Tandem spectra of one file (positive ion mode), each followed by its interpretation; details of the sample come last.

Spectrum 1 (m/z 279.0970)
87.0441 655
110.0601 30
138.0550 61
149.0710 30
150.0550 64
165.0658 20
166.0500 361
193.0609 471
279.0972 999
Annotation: Tentative formulas, best first: C13H15N2O5+, score 0.84. Top candidate: [M+H]+ of C13H14N2O5. Assuming C13H15N2O5+: fragments: 193.0609 C9H9N2O3+, 166.0500 C8H8NO3+, 150.0550 C8H8NO2+, 149.0710 C8H9N2O+, 138.0550 C7H8NO2+, 110.0601 C6H8NO+, 87.0441 C4H7O2+. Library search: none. Observed at 99 s.

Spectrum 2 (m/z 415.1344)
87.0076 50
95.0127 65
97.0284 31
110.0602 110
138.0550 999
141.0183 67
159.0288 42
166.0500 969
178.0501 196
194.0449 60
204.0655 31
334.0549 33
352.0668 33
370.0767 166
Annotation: Tentative composition C17H23N2O10+. This ion alone may not settle the call. Estimated probability 0.53. Observed at 99 s.
Annotated peaks: 87.0076: C3H3O3+; 95.0127: C5H3O2+; 110.0602: C6H8NO+; 138.0550: C7H8NO2+; 141.0183: C6H5O4+; 159.0288: C6H7O5+; 166.0500: C8H8NO3+; 178.0501: C9H8NO3+; 194.0449: C9H8NO4+; 370.0767: C15H16NO10+ loss of C2H7N

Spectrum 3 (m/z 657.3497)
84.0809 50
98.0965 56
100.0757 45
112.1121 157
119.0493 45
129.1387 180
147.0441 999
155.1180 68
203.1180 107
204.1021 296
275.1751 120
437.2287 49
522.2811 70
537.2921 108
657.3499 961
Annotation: Tentative composition C34H49N4O9+. Estimated probability 0.74. Observed at 97 s.
Ranked candidates for C34H48N4O9 [M+H]+: O=C1CC(c2ccc(O)cc2)NCCCNCCCCN(C(=O)C=Cc2ccc(OC3OC(CO)C(O)C(O)C3O)cc2)CCCN1 (in silico), p=0.11; O=C1CC(c2ccc(OC3OC(CO)C(O)C(O)C3O)cc2)NCCCNCCCCN(C(=O)C=Cc2ccc(O)cc2)CCCN1 (in silico), p=0.03; not listed, p=0.86
Annotated peaks: 84.0809: C5H10N+; 98.0965: C6H12N+; 100.0757: C5H10NO+; 112.1121: C7H14N+; 119.0493: C8H7O+; 129.1387: C7H17N2+; 147.0441: C9H7O2+; 155.1180: C8H15N2O+; 203.1180: C12H15N2O+; 204.1021: C12H14NO2+; 275.1751: C16H23N2O2+; 437.2287: C22H33N2O7+; 522.2811: C26H40N3O8+ loss of C8H9NO; 537.2921: C26H41N4O8+ loss of C8H8O; 657.3499: precursor

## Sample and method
Sample origin: Zea mays
Acquired on: Q-Exactive
Preparation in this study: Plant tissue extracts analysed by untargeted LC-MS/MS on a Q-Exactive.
Material: sprout
Treatment: uninoculated control
Time: time point T4
Data set: Corn Time Laps II
Tags: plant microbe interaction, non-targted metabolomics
